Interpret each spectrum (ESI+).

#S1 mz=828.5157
strong (>30%): 828.5127 [precursor] 133.0856
medium (5-30%): 89.0590 [C4H9O2+ from *CCOCCO] 177.1125 811.4760
weak (<5%): 175.0960 [C8H15O4+] 812.4950 453.1013 87.0485 159.1019 [C8H15O3+] 706.0712 453.9414 816.8027 696.8008 371.2370 [C27H31O+] 455.7081 515.1325 353.1635 390.0960 793.7608 372.1228 397.2469
Annotation?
[M+NH4]+ of C36H74O19, probably OCCOCCOCCOCCOCCOCCOCCOCCOCCOCCOCCOCCOCCOCCOCCOCCOCCOCCO. Retention 196 s.
Candidates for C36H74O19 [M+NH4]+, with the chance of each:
0.71 OCCOCCOCCOCCOCCOCCOCCOCCOCCOCCOCCOCCOCCOCCOCCOCCOCCOCCO
0.29 something else

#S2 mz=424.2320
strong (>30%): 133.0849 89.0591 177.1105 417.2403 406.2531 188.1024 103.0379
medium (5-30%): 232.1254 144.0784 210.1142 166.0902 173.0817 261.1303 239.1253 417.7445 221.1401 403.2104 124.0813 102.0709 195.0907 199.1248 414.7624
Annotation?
Best ion formula, uncertain: C22H34NO7+. This scan alone may not settle the call. Retention 197 s.

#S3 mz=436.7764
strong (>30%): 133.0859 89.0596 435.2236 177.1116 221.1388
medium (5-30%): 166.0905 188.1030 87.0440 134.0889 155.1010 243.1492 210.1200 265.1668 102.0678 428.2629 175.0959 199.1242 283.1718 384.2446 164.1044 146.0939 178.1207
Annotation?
By mass alone: 89.0596 C4H9O2+, 87.0440 C4H7O2+. Possible markers: 89.0596 (polyethylene glycol unit). Retention 198 s.

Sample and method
Organism or sample type: Homo sapiens
Acquired on: maXis impact HD
Extract: 90% ethanol-water
Material: stool (fecal swab)
Method: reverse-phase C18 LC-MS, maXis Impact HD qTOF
Title: American Gut Phase 1 - Metabolomics
MassIVE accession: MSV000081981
